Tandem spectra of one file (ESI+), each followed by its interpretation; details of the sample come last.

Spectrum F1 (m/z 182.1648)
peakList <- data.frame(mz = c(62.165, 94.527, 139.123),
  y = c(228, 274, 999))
Composition C10H20N3+; not identified further. A better scan would help confirm this. (p = 0.97) The spectrum may be mixed. It comes off at 8.0 min. Collision energy 50.
Annotated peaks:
  139.123: C8H15N2+ loss of C2H5N

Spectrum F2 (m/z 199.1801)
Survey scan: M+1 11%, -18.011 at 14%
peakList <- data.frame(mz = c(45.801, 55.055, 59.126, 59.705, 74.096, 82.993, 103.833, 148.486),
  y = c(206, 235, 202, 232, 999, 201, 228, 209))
Composition C11H23N2O+; not identified further. Much of the strong signal is not assigned to this ion. It comes off at 8.0 min. Collision energy 50.

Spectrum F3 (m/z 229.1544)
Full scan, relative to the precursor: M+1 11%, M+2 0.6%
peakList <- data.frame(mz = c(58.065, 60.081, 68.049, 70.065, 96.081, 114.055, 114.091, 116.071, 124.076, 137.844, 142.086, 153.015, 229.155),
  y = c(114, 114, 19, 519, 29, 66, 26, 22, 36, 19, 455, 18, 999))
[M]+ of C11H21N2O3; best candidate, uncertain: Tmap, CC(C(=O)N1CCCC1C(=O)[O-])[N+](C)(C)C. (p = 0.70). It comes off at 8.0 min. Collision energy 50.
Ranked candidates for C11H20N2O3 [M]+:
  Tmap, CC(C(=O)N1CCCC1C(=O)[O-])[N+](C)(C)C: 0.70
  not listed: 0.30
Annotated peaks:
  58.065: C3H8N+
  60.081: C3H10N+
  70.065: C4H8N+
  96.081: C6H10N+
  114.055: C5H8NO2+
  114.091: C6H12NO+
  116.071: C5H10NO2+
  124.076: C7H10NO+
  142.086: C7H12NO2+ loss of C4H9NO
  229.155: C11H21N2O3+ (precursor)

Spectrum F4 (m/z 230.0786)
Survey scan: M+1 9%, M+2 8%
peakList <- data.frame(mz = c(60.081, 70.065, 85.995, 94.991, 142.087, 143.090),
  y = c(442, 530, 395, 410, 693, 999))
Composition C8H17KNO4+; not identified further. This ion alone may not settle the call. It comes off at 8.0 min. Collision energy 50.

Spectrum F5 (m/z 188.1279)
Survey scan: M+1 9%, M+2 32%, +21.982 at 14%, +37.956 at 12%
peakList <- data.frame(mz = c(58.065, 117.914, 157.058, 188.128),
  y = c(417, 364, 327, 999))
Composition C9H18NO3+; not identified further. It comes off at 8.0 min. Collision energy 50.

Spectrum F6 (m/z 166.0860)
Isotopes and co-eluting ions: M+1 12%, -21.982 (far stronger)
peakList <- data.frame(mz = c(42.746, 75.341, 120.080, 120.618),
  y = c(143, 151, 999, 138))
Likely formula C9H11NO2 ([M+H]+, ion C9H12NO2+). A better scan would help confirm this. (p = 0.79). It comes off at 8.0 min. Collision energy 50.
Ranked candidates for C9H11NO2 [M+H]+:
  Phenylalanine, NC(Cc1ccccc1)C(=O)O: 0.13
  not listed: 0.87
Annotated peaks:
  120.080: C8H10N+ loss of CH2O2

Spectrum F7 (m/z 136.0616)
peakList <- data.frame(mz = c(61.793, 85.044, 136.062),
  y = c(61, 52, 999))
Composition C5H6N5+; not identified further. A better scan would help confirm this. It comes off at 8.0 min. Collision energy 50.

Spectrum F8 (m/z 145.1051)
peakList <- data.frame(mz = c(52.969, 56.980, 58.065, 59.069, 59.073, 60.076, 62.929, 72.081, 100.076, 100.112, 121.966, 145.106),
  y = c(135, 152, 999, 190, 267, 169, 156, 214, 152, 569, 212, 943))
Composition C7H14NO2+; not identified further. What was isolated is the M+1 isotope of that ion. (p = 0.98) The spectrum may be mixed. It comes off at 8.0 min. Collision energy 50.

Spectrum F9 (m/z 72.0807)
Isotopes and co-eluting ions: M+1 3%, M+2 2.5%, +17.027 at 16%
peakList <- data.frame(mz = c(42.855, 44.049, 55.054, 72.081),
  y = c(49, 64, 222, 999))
Likely formula C4H9N ([M+H]+, ion C4H10N+). (p = 0.88). It comes off at 8.0 min. Collision energy 50.
Ranked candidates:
  Pyrrolidine, C1CCNC1 as [M+H]+: 0.22
  1-aminobutan-2-ol, CCC(O)CN as [M+H-H2O]+: 0.03
  not listed: 0.75
Annotated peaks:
  44.049: C2H6N+ loss of C2H4
  55.054: C4H7+ loss of NH3
  72.081: C4H10N+ (precursor)

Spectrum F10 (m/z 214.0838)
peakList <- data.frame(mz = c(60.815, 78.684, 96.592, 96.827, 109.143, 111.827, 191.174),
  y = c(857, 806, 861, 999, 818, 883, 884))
Composition C8H17KNO3+; not identified further. This ion alone may not settle the call. Much of the strong signal is not assigned to this ion. The spectrum may be mixed. It comes off at 8.0 min. Collision energy 50.

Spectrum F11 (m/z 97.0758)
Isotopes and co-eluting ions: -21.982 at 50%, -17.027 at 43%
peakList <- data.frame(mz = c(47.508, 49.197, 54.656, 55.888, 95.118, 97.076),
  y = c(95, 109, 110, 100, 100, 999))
Tentative composition C5H9N2+. A better scan would help confirm this. It comes off at 8.0 min. Collision energy 50.

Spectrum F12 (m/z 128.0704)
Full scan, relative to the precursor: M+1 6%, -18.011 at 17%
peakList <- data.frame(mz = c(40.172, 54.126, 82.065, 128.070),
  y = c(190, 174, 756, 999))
Composition C6H10NO2+; not identified further. A better scan would help confirm this. (p = 0.97). It comes off at 8.0 min. Collision energy 50.
Ranked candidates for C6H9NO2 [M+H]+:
  5-methylidenepyrrolidine-2-carboxylic acid, C=C1CCC(C(=O)O)N1: 0.07
  2-azabicyclo[3.1.0]hexan-1-yl formate, O=COC12CC1CCN2: 0.03
  not listed: 0.90
Annotated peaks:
  82.065: C5H8N+ loss of CH2O2
  128.070: C6H10NO2+ (precursor)

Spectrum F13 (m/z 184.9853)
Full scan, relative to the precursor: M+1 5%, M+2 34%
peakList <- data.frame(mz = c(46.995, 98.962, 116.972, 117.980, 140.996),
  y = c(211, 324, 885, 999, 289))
Reads as inorganic or metal-containing ion. (p = 0.65). It comes off at 8.0 min. Collision energy 50.

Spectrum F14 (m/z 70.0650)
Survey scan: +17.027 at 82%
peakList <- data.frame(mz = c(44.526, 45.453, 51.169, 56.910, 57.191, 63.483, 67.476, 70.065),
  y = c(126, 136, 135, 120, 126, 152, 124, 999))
Composition C4H8N+; not identified further. May be an in-source fragment. It comes off at 8.0 min. Collision energy 50.

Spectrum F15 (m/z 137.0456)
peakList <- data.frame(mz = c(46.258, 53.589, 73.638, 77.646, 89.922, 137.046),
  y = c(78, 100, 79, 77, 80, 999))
Tentative composition C5H5N4O+. A better scan would help confirm this. It comes off at 8.0 min. Collision energy 50.

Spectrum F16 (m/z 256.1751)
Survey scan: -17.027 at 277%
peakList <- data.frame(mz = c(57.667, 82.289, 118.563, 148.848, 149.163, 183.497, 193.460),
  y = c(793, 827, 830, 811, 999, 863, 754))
Tentative composition C10H26NO6+. This ion alone may not settle the call. Much of the strong signal is not assigned to this ion. It comes off at 8.0 min. Collision energy 50.

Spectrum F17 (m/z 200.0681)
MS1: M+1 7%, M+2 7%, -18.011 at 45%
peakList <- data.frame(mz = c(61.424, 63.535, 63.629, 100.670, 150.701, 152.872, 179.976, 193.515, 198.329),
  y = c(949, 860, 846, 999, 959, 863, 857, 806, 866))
Composition C7H15KNO3+; not identified further. This ion alone may not settle the call. Much of the strong signal is not assigned to this ion. It comes off at 8.0 min. Collision energy 50.

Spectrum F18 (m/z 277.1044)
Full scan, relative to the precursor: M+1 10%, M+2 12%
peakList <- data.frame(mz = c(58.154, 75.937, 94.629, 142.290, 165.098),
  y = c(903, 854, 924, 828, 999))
Tentative composition C10H22KO6+. This ion alone may not settle the call. Much of the strong signal is not assigned to this ion. It comes off at 8.0 min. Collision energy 50.

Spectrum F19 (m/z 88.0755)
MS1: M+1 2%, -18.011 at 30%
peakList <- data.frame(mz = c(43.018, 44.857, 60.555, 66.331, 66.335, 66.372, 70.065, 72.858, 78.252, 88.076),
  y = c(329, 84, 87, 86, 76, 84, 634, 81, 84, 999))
Likely formula C4H9NO ([M+H]+, ion C4H10NO+). (p = 0.88). It comes off at 8.0 min. Collision energy 50.
Ranked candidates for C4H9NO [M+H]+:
  Dimethylacetamide, CC(=O)N(C)C: 0.12
  3-aminobutan-2-one, CC(=O)C(C)N: 0.07
  pyrrolidin-3-ol, OC1CCNC1: 0.04
  2-(1-Aziridinyl)ethanol, OCCN1CC1: 0.03
  not listed: 0.74
Annotated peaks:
  43.018: C2H3O+ loss of C2H7N
  70.065: C4H8N+ loss of H2O
  88.076: C4H10NO+ (precursor)

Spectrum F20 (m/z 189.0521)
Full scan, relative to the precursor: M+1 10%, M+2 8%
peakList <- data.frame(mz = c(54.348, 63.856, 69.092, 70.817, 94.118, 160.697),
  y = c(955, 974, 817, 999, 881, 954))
Composition C6H14KO4+; not identified further. This ion alone may not settle the call. Much of the strong signal is not assigned to this ion. It comes off at 8.0 min. Collision energy 50.

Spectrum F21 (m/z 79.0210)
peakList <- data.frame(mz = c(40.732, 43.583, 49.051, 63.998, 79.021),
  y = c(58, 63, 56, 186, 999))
[M+H]+ of C2H6OS, probably Dimethyl sulfoxide, C[S+](C)[O-]. A better scan would help confirm this. (p = 0.73). It comes off at 8.0 min. Collision energy 50.
Ranked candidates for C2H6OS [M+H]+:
  Dimethyl sulfoxide, C[S+](C)[O-]: 0.73
  2-Mercaptoethanol, OCCS: 0.10
  not listed: 0.17

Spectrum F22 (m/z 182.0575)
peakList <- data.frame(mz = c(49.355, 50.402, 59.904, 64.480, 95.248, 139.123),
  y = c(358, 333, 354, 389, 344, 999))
Composition C7H13KNO2+; not identified further. This ion alone may not settle the call. Much of the strong signal is not assigned to this ion. The spectrum may be mixed. It comes off at 8.0 min. Collision energy 50.

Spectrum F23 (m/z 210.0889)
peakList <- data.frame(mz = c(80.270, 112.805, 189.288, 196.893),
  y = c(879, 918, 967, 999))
Tentative composition C9H17KNO2+. This ion alone may not settle the call. Much of the strong signal is not assigned to this ion. The spectrum may be mixed. It comes off at 8.0 min. Collision energy 50.

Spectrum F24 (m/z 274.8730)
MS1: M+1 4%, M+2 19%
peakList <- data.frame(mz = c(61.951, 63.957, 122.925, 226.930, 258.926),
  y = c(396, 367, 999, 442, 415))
Reads as inorganic or metal-containing ion. (p = 0.65). It comes off at 8.1 min. Collision energy 50.

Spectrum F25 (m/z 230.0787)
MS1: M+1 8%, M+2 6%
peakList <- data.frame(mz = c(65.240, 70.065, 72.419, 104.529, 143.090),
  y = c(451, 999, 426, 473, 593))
Composition C8H17KNO4+; not identified further. This ion alone may not settle the call. It comes off at 8.1 min. Collision energy 50.

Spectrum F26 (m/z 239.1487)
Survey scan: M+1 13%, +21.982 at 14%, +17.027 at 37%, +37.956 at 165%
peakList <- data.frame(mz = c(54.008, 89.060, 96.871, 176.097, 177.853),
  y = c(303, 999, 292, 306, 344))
Tentative composition C10H23O6+. Much of the strong signal is not assigned to this ion. It comes off at 8.1 min. Collision energy 50.

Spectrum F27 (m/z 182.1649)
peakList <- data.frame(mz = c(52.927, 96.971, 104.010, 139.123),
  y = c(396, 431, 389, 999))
Likely formula C10H19N3 ([M+H]+, ion C10H20N3+). Much of the strong signal is not assigned to this ion. The spectrum may be mixed. It comes off at 8.1 min. Collision energy 50.

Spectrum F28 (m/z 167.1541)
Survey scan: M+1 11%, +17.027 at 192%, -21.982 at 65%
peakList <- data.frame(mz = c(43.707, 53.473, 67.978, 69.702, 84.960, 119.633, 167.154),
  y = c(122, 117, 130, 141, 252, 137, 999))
Composition C10H19N2+; not identified further. This ion alone may not settle the call. It comes off at 8.1 min. Collision energy 50.

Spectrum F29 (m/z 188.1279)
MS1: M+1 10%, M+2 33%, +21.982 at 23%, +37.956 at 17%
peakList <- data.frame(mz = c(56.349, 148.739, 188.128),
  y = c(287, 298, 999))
Composition C9H18NO3+; not identified further. A better scan would help confirm this. It comes off at 8.1 min. Collision energy 50.

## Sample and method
Species: Homo sapiens (uninfected)
Mass spectrometer: Thermo Orbitrap Exploris 240
Material: red blood cells
Dose: 41 µM
Time: 12 h
Health: uninfected
Run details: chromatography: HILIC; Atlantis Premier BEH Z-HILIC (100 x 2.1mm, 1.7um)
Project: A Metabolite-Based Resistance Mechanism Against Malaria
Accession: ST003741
